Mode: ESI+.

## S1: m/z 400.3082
VERY STRONG, above 70% of base peak: [271.155 [C14H23O5+ loss of C8H19N]]
STRONG, 30-70%: [383.281 [C22H39O5+ loss of NH3]]
MEDIUM, 10-30%: [121.061, 272.159]
WEAK, below 10%: [89.058, 113.130, 133.083, 165.091 [C10H13O2+], 177.111, 209.116 [C12H17O3+ loss of C10H25NO2], 233.191, 273.162, 384.279, 400.310]
Assignment: [M+NH4]+ of C22H38O5; best candidate, uncertain: Triton X-45(n=4), CC(C)(C)CC(C)(C)c1ccc(OCCOCCOCCOCCO)cc1. Estimated probability 0.66. RT 12.5 min.
Ranked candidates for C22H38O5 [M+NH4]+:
  0.66 Triton X-45(n=4), CC(C)(C)CC(C)(C)c1ccc(OCCOCCOCCOCCO)cc1
  0.03 CCCCCC(C)(C)c1ccc(OCCOCCOCCOCCO)cc1
  0.31 something else

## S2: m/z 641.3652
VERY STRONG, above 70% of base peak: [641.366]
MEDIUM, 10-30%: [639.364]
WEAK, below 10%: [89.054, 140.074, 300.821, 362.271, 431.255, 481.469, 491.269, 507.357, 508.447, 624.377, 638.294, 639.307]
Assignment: The ion is C32H58KO10+. This ion alone may not settle the call. RT 12.4 min.

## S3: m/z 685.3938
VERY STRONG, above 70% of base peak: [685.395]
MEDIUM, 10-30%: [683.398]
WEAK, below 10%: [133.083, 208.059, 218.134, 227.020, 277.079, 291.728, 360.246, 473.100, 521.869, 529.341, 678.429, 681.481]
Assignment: Ion formula probably C34H62KO11+. This ion alone may not settle the call. RT 12.6 min.

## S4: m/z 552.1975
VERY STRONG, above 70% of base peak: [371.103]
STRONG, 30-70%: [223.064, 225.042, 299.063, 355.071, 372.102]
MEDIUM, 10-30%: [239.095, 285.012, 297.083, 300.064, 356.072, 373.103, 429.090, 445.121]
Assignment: Likely siloxane background ion. Estimated probability 0.95. RT 12.4 min.

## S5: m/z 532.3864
VERY STRONG, above 70% of base peak: [515.360 [C28H51O8+ loss of NH3], 532.386 [C28H54NO8+ (precursor)]]
MEDIUM, 10-30%: [89.055, 133.083, 233.190 [C16H25O+ (*CCOc1ccc(C(C)(C)CC(C)(C)C)cc1)], 277.217 [C18H29O2+ (*CCOCCOc1ccc(C(C)(C)CC(C)(C)C)cc1)], 403.235 [C20H35O8+ (*c1ccc(OCCOCCOCCOCCOCCOCCOCCO)cc1)], 516.362]
WEAK, below 10%: [121.062, 165.089 [C10H13O2+], 177.111, 278.220, 321.242, 517.367]
Assignment: Likely CC(C)(C)CC(C)(C)c1ccc(OCCOCCOCCOCCOCCOCCOCCO)cc1 (C28H50O8, [M+NH4]+). Class: Benzene and substituted derivatives. Estimated probability 0.76. RT 12.6 min.
Ranked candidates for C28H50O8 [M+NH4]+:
  0.76 CC(C)(C)CC(C)(C)c1ccc(OCCOCCOCCOCCOCCOCCOCCO)cc1
  0.04 CCCCCC(C)(C)c1ccc(OCCOCCOCCOCCOCCOCCOCCO)cc1
  0.20 something else

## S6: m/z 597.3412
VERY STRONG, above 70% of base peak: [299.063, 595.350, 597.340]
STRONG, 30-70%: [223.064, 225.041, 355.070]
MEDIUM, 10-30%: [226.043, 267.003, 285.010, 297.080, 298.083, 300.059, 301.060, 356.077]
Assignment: Likely siloxane background ion. Estimated probability 0.95. RT 12.4 min.

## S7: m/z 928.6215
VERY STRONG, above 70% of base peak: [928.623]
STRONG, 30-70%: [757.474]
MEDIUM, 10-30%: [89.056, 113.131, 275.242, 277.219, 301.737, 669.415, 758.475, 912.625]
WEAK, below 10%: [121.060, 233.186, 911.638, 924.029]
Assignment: By mass alone: 113.131 C8H17+. RT 12.5 min.

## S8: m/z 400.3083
VERY STRONG, above 70% of base peak: [271.154 [C14H23O5+ loss of C8H19N]]
STRONG, 30-70%: [383.281 [C22H39O5+ loss of NH3]]
MEDIUM, 10-30%: [121.060, 165.089 [C10H13O2+], 272.155]
WEAK, below 10%: [89.057, 114.125, 133.082, 166.089, 183.100, 209.121, 233.189, 384.285, 400.303 [C22H42NO5+ (precursor)]]
Assignment: [M+NH4]+ of C22H38O5; best candidate, uncertain: Triton X-45(n=4), CC(C)(C)CC(C)(C)c1ccc(OCCOCCOCCOCCO)cc1. Class: Benzene and substituted derivatives. Estimated probability 0.66. RT 12.4 min.
Ranked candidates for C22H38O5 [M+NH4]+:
  0.66 Triton X-45(n=4), CC(C)(C)CC(C)(C)c1ccc(OCCOCCOCCOCCO)cc1
  0.03 CCCCCC(C)(C)c1ccc(OCCOCCOCCOCCO)cc1
  0.31 something else

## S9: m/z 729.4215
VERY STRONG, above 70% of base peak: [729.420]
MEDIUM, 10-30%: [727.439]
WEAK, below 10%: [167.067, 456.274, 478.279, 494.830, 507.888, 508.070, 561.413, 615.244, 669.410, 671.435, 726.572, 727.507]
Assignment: The ion is C36H66KO12+. This ion alone may not settle the call. RT 12.5 min.

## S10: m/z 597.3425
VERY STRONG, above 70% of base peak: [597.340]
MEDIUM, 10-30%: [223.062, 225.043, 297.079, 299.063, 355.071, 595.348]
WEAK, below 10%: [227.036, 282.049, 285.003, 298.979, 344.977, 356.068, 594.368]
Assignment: The ion is C30H54KO9+. This ion alone may not settle the call. RT 12.5 min.

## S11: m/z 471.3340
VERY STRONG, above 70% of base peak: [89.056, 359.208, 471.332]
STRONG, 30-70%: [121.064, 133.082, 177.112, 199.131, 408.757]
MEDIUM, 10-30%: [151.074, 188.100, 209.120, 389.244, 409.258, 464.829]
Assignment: Ion formula probably C26H47O7+. A better scan would help confirm this. Some main peaks are unassigned, so the spectrum may be mixed. RT 12.5 min.

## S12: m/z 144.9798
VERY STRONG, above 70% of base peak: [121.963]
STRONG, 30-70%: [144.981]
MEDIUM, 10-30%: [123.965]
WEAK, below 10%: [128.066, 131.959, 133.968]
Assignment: Likely inorganic or metal-containing ion. A better scan would help confirm this. Estimated probability 0.71. RT 12.5 min.

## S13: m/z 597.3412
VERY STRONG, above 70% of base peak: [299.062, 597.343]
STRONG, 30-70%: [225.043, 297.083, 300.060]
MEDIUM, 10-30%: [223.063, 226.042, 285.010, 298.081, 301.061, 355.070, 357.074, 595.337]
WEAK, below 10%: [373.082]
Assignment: Likely siloxane background ion. Estimated probability 0.95. RT 12.4 min.

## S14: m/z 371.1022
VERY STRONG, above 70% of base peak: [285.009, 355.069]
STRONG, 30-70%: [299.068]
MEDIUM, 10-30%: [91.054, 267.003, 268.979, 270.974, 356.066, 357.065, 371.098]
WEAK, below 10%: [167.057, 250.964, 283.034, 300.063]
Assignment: Likely siloxane background ion. Estimated probability 0.95. RT 12.4 min.

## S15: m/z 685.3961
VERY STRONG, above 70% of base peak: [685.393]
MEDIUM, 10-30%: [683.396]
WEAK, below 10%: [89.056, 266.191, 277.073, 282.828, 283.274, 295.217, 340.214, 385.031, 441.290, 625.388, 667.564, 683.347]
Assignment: Ion formula probably C34H62KO11+. This ion alone may not settle the call. RT 12.5 min.

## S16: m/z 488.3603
VERY STRONG, above 70% of base peak: [471.334 [C26H47O7+ loss of NH3]]
STRONG, 30-70%: [359.207 [C18H31O7+ (*c1ccc(OCCOCCOCCOCCOCCOCCO)cc1)], 488.361 [C26H50NO7+ (precursor)]]
MEDIUM, 10-30%: [89.056, 133.084, 233.189 [C16H25O+ (*CCOc1ccc(C(C)(C)CC(C)(C)C)cc1)], 277.218, 472.337]
WEAK, below 10%: [121.062, 147.078, 165.089, 177.112, 360.208, 473.341]
Assignment: Likely CC(C)(C)CC(C)(C)c1ccc(OCCOCCOCCOCCOCCOCCO)cc1 (C26H46O7, [M+NH4]+). Class: Benzene and substituted derivatives. Estimated probability 0.77. RT 12.6 min.
Ranked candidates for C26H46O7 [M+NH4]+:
  0.77 CC(C)(C)CC(C)(C)c1ccc(OCCOCCOCCOCCOCCOCCO)cc1
  0.23 something else

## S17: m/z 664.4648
VERY STRONG, above 70% of base peak: [664.465 [C34H66NO11+ (precursor)]]
MEDIUM, 10-30%: [89.055, 133.084 [C6H13O3+], 233.191 [C16H25O+], 277.216 [C18H29O2+], 647.440 [C34H63O11+ loss of NH3], 648.443]
WEAK, below 10%: [121.062, 147.080 [C10H11O+], 165.091 [C10H13O2+], 177.112 [C8H17O4+], 209.121, 234.195, 278.222]
Assignment: [M+NH4]+ of C34H62O11; best candidate, uncertain: Oxtoxynol-10, CC(C)(C)CC(C)(C)c1ccc(OCCOCCOCCOCCOCCOCCOCCOCCOCCOCCO)cc1. Class: Benzene and substituted derivatives. Estimated probability 0.59. RT 12.6 min.
Ranked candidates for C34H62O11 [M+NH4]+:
  0.59 Oxtoxynol-10, CC(C)(C)CC(C)(C)c1ccc(OCCOCCOCCOCCOCCOCCOCCOCCOCCOCCO)cc1
  0.10 CCCCCCCCc1ccc(OCCOCCOCCOCCOCCOCCOCCOCCOCCOCCO)cc1
  0.04 CCCCCC(C)(C)c1ccc(OCCOCCOCCOCCOCCOCCOCCOCCOCCOCCO)cc1
  0.27 something else

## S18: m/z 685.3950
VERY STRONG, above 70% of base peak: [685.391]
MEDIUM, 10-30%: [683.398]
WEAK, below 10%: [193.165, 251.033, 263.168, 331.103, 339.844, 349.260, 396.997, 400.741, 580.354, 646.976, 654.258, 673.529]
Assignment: The ion is C34H62KO11+. This ion alone may not settle the call. RT 12.5 min.

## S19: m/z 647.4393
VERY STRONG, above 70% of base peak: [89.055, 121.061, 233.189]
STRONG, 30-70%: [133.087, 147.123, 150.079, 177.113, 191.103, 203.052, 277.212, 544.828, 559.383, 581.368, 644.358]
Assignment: Ion formula probably C34H63O11+. A better scan would help confirm this. Some main peaks are unassigned, so the spectrum may be mixed. RT 12.4 min.

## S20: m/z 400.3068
VERY STRONG, above 70% of base peak: [271.155 [C14H23O5+ loss of C8H19N]]
STRONG, 30-70%: [383.279 [C22H39O5+ loss of NH3]]
MEDIUM, 10-30%: [121.062, 272.159]
WEAK, below 10%: [89.054, 119.045, 122.065, 133.079, 165.088, 177.109, 233.191, 276.150, 384.281, 400.302 [C22H42NO5+ (precursor)]]
Assignment: C22H42NO5+; most likely C22H38O5 as [M+NH4]+. No structure assigned. A better scan would help confirm this. Estimated probability 0.87. RT 12.4 min.
Ranked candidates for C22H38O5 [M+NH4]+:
  0.45 Triton X-45(n=4), CC(C)(C)CC(C)(C)c1ccc(OCCOCCOCCOCCO)cc1
  0.55 something else

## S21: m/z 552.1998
VERY STRONG, above 70% of base peak: [223.064, 371.101]
STRONG, 30-70%: [225.044, 299.063, 355.072]
MEDIUM, 10-30%: [226.046, 239.095, 285.012, 297.085, 300.063, 356.071, 372.104, 373.101, 445.125]
Assignment: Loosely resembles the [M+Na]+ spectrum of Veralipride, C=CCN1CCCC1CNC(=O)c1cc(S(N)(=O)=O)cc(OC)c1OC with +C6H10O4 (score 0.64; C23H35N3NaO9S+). RT 12.4 min.

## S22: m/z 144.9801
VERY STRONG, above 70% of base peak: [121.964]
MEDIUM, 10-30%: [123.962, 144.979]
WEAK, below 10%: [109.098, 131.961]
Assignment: Likely inorganic or metal-containing ion. A better scan would help confirm this. Estimated probability 0.62. RT 12.3 min.

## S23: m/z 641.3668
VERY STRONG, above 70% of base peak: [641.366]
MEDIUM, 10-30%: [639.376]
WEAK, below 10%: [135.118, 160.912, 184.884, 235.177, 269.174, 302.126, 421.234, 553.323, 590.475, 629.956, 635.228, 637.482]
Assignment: The ion is C32H58KO10+. This ion alone may not settle the call. RT 12.4 min.

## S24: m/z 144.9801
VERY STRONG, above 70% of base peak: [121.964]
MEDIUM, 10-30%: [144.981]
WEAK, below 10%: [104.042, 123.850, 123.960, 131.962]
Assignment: Likely inorganic or metal-containing ion. A better scan would help confirm this. Estimated probability 0.58. RT 12.3 min.

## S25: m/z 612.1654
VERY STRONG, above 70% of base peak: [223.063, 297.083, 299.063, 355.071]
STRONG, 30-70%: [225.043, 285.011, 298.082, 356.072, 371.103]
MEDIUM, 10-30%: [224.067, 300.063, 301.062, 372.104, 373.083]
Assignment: Likely siloxane background ion. Estimated probability 0.95. RT 12.4 min.

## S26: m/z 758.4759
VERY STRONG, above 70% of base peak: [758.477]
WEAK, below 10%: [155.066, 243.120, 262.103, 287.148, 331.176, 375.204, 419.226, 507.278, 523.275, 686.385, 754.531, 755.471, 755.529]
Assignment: The ion is C32H72NO18+. This ion alone may not settle the call. RT 12.4 min.

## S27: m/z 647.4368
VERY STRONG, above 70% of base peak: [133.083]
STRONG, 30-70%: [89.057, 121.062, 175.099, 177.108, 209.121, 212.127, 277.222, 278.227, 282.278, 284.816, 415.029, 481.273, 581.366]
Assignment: Ion formula probably C34H63O11+. A better scan would help confirm this. Some main peaks are unassigned, so the spectrum may be mixed. RT 12.5 min.

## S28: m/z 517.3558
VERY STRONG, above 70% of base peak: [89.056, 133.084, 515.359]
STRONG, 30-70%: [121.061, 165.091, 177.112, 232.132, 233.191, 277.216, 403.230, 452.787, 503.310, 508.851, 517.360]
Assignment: Ion formula probably C28H51O8+. What was isolated is the M+2 isotope of that ion. RT 12.3 min.

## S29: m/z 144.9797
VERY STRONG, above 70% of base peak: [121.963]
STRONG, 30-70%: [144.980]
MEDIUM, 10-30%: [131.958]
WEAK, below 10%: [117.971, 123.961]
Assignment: Likely inorganic or metal-containing ion. A better scan would help confirm this. Estimated probability 0.62. RT 12.3 min.

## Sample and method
Organism or sample type: Citrus sinensis
Mass spectrometer: maXis 4G
Sample: extract: ethanol (100%); material: leaf
Dataset: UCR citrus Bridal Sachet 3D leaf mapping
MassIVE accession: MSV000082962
